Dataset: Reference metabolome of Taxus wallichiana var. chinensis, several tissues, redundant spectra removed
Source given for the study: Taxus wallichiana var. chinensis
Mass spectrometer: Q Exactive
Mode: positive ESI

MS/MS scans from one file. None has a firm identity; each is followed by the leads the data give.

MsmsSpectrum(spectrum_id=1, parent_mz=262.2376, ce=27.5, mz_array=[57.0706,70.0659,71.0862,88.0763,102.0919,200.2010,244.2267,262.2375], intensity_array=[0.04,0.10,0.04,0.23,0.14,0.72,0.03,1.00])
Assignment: Likely 2-[2-(2-hydroxyethoxy)ethyl-octylamino]ethanol, CCCCCCCCN(CCO)CCOCCO (C14H31NO3, [M+H]+). Likely class: Organonitrogen compounds. Estimated probability 0.70.
Peak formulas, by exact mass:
  262.2375 C14H32NO3+ (precursor)
  244.2267 C14H30NO2+ loss of H2O
  200.2010 C12H26NO+ loss of C2H6O2
  102.0919 C5H12NO+ loss of C9H20O2
  88.0763 C4H10NO+ loss of C10H22O2
  71.0862 C5H11+ loss of C9H21NO3
  70.0659 C4H8N+ loss of C10H24O3
  57.0706 C4H9+
Possible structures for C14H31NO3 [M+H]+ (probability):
  0.70 2-[2-(2-hydroxyethoxy)ethyl-octylamino]ethanol, CCCCCCCCN(CCO)CCOCCO
  0.30 other

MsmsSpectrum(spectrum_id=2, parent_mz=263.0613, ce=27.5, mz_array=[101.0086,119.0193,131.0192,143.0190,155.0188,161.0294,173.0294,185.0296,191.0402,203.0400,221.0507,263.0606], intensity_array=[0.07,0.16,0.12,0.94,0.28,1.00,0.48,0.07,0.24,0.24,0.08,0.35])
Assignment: Mass differences fit C2H4O2 to 203.0400, C5H8O4 to 131.0192. No formula scored well. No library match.

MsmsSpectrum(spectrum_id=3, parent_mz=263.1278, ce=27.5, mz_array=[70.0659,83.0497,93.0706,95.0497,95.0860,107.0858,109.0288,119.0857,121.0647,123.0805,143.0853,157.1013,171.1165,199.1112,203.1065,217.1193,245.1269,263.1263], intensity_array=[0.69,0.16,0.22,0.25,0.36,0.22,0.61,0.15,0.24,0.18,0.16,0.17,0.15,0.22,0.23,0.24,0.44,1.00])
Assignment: Mass differences fit C2H4O2 to 203.1065, CH2O2 + H2O to 199.1112. By mass alone: 171.1165 C13H15+, 157.1013 C12H13+, 143.0853 C11H11+, 123.0805 C8H11O+, 121.0647 C8H9O+, 119.0857 C9H11+, 109.0288 C6H5O2+, 107.0858 C8H11+, 95.0860 C7H11+, 95.0497 C6H7O+. No formula scored well. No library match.

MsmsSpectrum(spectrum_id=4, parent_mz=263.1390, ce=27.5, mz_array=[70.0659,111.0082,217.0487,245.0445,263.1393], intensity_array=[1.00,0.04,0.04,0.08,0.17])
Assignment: Ion C14H19N2O3+, likely [M+H]+ of C14H18N2O3; structure open. Estimated probability 0.71.
Peak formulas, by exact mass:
  263.1393 C14H19N2O3+ (precursor)
  111.0082 C5H3O3+ loss of C9H16N2
  70.0659 C4H8N+ loss of C10H11NO3
Possible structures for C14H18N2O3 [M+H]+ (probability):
  0.28 Prolylyphenylalanine, O=C(O)C(Cc1ccccc1)NC(=O)C1CCCN1
  0.72 other

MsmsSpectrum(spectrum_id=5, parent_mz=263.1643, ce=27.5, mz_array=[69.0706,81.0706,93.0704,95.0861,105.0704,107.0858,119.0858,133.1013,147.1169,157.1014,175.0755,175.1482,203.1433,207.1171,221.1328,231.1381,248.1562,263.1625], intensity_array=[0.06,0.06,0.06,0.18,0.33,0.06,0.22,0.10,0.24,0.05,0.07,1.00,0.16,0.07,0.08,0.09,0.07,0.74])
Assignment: Mass differences fit C2H4O2 to 203.1433. Candidate ion formulas, none certain: C16H23O3+ (score 0.83, explains 82%). If C16H23O3+: fragments: 231.1381 C15H19O2+, 203.1433 C14H19O+, 175.1482 C13H19+, 175.0755 C11H11O2+, 157.1014 C12H13+, 147.1169 C11H15+, 133.1013 C10H13+, 119.0858 C9H11+, 107.0858 C8H11+, 105.0704 C8H9+, 95.0861 C7H11+, 93.0704 C7H9+, 81.0706 C6H9+, 69.0706 C5H9+. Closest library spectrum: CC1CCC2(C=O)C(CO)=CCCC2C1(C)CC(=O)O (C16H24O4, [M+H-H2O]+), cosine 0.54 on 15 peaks; too weak to name it.

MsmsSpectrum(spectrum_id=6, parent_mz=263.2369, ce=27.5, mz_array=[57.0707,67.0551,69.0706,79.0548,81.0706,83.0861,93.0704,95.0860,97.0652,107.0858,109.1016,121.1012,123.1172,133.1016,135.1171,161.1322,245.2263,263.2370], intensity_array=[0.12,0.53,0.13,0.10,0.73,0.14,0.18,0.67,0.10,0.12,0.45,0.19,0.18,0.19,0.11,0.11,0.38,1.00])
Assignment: The ion is C18H31O+. Estimated probability 1.00.
Peak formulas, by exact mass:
  263.2370 C18H31O+ (precursor)
  245.2263 C18H29+ loss of H2O
  161.1322 C12H17+ loss of C6H14O
  135.1171 C10H15+ loss of C8H16O
  133.1016 C10H13+ loss of C8H18O
  123.1172 C9H15+ loss of C9H16O
  121.1012 C9H13+ loss of C9H18O
  109.1016 C8H13+ loss of C10H18O
  107.0858 C8H11+ loss of C10H20O
  97.0652 C6H9O+ loss of C12H22
  95.0860 C7H11+ loss of C11H20O
  93.0704 C7H9+ loss of C11H22O
  83.0861 C6H11+ loss of C12H20O
  81.0706 C6H9+ loss of C12H22O
  79.0548 C6H7+ loss of C12H24O
  69.0706 C5H9+ loss of C13H22O
  67.0551 C5H7+ loss of C13H24O
  57.0707 C4H9+

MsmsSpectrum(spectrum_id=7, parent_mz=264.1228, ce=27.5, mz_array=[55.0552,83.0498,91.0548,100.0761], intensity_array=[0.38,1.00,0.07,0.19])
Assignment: Ion C14H18NO4+, likely [M+H]+ of C14H17NO4; structure open. Estimated probability 0.86.
Peak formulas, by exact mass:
  100.0761 C5H10NO+ loss of C9H8O3
  91.0548 C7H7+ loss of C7H11NO4
  83.0498 C5H7O+ loss of C9H11NO3
  55.0552 C4H7+
Possible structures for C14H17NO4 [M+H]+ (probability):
  0.41 CC=C(C)C(=O)NC(c1ccccc1)C(O)C(=O)O
  0.59 other

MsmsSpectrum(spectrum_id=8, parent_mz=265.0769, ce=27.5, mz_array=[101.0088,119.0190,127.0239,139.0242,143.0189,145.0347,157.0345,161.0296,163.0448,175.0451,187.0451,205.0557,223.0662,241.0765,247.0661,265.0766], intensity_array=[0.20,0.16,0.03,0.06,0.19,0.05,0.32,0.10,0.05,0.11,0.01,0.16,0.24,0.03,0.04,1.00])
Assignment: Mass differences fit H2O to 247.0661, C2H2O to 223.0662, C2H4O2 to 205.0557, C6H10O4 to 119.0190. No formula scored well. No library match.

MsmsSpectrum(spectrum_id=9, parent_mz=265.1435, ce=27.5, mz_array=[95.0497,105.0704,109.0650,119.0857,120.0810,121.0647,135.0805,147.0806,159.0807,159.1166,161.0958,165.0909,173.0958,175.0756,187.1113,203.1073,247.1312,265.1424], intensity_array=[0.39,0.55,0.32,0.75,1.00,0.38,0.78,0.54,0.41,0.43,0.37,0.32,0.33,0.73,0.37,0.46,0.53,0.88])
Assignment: Mass differences fit C6H10O4 to 119.0857. By mass alone: 173.0958 C12H13O+, 161.0958 C11H13O+, 159.1166 C12H15+, 135.0805 C9H11O+, 121.0647 C8H9O+, 120.0810 C8H10N+, 119.0857 C9H11+, 109.0650 C7H9O+, 105.0704 C8H9+, 95.0497 C6H7O+. Often a marker: 120.0810 (phenylalanine immonium); isomers are possible. No formula scored well. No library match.

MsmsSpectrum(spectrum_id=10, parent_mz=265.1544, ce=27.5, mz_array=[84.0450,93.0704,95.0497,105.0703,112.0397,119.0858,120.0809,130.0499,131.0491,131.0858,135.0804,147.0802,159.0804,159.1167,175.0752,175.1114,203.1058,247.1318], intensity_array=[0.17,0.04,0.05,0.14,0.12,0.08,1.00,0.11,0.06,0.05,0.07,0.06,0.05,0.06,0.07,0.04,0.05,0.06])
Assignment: By mass alone: 159.1167 C12H15+, 147.0802 C10H11O+, 135.0804 C9H11O+, 131.0858 C10H11+, 130.0499 C5H8NO3+, 120.0809 C8H10N+, 119.0858 C9H11+, 112.0397 C5H6NO2+, 105.0703 C8H9+. Often a marker: 120.0809 (phenylalanine immonium); isomers are possible. Candidate ion formulas, none certain: C14H21N2O3+ (score 0.39, explains 85%). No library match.

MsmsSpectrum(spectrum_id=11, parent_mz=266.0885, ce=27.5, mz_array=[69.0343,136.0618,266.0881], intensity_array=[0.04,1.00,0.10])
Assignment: Ion C10H12N5O4+, likely [M+H]+ of C10H11N5O4; structure open. Estimated probability 0.85.
Peak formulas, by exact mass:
  266.0881 C10H12N5O4+ (precursor)
  136.0618 C5H6N5+ loss of C5H6O4
  69.0343 C4H5O+ loss of C6H7N5O3
Possible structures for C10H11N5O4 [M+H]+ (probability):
  0.41 5'-dehydroadenosine, Nc1ncnc2c1ncn2C1OC(C=O)C(O)C1O
  0.14 Adenosine dialdehyde, Nc1ncnc2c1ncn2C(C=O)OC(C=O)CO
  0.06 Nc1ncnc2c1ncn2C1OC(CO)C2OOC21
  0.05 3'-oxo-adenosine, Nc1ncnc2c1ncn2C1OC(CO)C(=O)C1O
  0.34 other

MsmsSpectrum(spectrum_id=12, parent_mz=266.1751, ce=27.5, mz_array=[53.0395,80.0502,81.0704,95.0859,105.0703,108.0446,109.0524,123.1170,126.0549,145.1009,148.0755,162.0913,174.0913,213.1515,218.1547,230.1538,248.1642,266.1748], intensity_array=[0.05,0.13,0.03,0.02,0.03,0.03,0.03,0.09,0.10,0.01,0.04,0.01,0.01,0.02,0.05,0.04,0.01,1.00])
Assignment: Ion C15H24NO3+, likely [M+H]+ of C15H23NO3; structure open. Estimated probability 0.84.
Peak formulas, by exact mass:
  266.1748 C15H24NO3+ (precursor)
  248.1642 C15H22NO2+ loss of H2O
  230.1538 C15H20NO+ loss of 2 H2O
  218.1547 C14H20NO+ loss of CH4O2
  213.1515 C15H19N+•
  162.0913 C10H12NO+ loss of C5H12O2
  148.0755 C9H10NO+ loss of C6H14O2
  145.1009 C11H13+ loss of C4H11NO3
  126.0549 C6H8NO2+ loss of C9H16O
  123.1170 C9H15+ loss of C6H9NO3
  109.0524 C6H7NO+•
  108.0446 C6H6NO+ loss of C9H18O2
  105.0703 C8H9+ loss of C7H15NO3
  95.0859 C7H11+ loss of C8H13NO3
  81.0704 C6H9+ loss of C9H15NO3
  80.0502 C5H6N+ loss of C10H18O3
  53.0395 C4H5+

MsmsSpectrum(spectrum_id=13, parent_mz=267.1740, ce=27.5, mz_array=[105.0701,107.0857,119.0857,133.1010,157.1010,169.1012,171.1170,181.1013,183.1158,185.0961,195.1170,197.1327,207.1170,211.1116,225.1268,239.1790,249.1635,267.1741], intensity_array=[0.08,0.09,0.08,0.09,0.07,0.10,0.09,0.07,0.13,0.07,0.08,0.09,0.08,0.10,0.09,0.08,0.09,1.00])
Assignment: Tentative composition C19H23O+. Estimated probability 0.69.
Peak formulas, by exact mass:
  267.1741 C19H23O+ (precursor)
  249.1635 C19H21+ loss of H2O
  239.1790 C18H23+ loss of CO
  225.1268 C16H17O+ loss of C3H6
  211.1116 C15H15O+ loss of C4H8
  207.1170 C16H15+ loss of C3H8O
  197.1327 C15H17+ loss of C4H6O
  195.1170 C15H15+ loss of C4H8O
  185.0961 C13H13O+ loss of C6H10
  181.1013 C14H13+ loss of C5H10O
  171.1170 C13H15+ loss of C6H8O
  169.1012 C13H13+ loss of C6H10O
  157.1010 C12H13+ loss of C7H10O
  133.1010 C10H13+ loss of C9H10O
  119.0857 C9H11+ loss of C10H12O
  107.0857 C8H11+ loss of C11H12O
  105.0701 C8H9+ loss of C11H14O
Possible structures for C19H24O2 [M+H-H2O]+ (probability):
  0.10 Methyltrienolone, CC1(O)CCC2C3CCC4=CC(=O)CCC4=C3C=CC21C
  0.90 other

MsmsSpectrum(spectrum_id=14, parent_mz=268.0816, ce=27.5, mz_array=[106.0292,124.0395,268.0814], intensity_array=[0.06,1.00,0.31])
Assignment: Ion C12H14NO6+, likely [M+H]+ of C12H13NO6; structure open. Estimated probability 0.81.
Peak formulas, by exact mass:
  268.0814 C12H14NO6+ (precursor)
  124.0395 C6H6NO2+ loss of C6H8O4
  106.0292 C6H4NO+ loss of C6H10O5

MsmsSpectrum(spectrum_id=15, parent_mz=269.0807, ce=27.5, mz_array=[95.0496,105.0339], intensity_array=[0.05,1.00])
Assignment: Ion C16H13O4+, likely [M+H]+ of C16H12O4; structure open. Estimated probability 0.87.
Peak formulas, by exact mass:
  105.0339 C7H5O+ loss of C9H8O3
  95.0496 C6H7O+ loss of C10H6O3
